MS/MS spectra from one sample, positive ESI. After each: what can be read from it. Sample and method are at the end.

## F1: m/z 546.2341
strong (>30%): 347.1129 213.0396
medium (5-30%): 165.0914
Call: Likely formula C28H32O10 ([M+NH4]+, ion C28H36NO10+). This ion alone may not settle the call. Retention time: 7.9 min.
Peak formulas, by exact mass: 165.0914 = C10H13O2+; 213.0396 = C9H9O6+; 347.1129 = C18H19O7+ loss of C10H17NO3

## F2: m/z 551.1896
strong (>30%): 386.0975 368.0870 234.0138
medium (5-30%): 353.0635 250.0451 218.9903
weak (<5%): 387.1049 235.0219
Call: Likely formula C28H32O10 ([M+Na]+, ion C28H32NaO10+). Retention time: 7.9 min.
Peak formulas, by exact mass: 234.0138 = C9H7NaO6+•; 353.0635 = C17H14NaO7+ loss of C11H18O3; 368.0870 = C18H17NaO7+•; 386.0975 = C18H19NaO8+•; 387.1049 = C18H20NaO8+ loss of C10H12O2

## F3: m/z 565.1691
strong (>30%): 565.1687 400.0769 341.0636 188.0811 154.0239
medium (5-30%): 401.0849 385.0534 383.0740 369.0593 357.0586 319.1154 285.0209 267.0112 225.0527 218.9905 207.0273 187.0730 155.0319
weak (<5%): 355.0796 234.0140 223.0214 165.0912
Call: Candidate ion formulas, none certain: C28H30NaO11+ 0.12. Retention time: 7.9 min.

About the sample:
Species: Mentha x piperita
Mass spectrometer: Orbitrap Fusion
Study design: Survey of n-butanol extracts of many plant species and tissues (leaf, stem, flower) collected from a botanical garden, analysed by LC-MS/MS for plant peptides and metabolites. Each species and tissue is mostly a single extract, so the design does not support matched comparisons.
Material: flower
Setting: botanical garden, adult live plants
Data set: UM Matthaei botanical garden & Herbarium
Tags: Plant peptides
Accession: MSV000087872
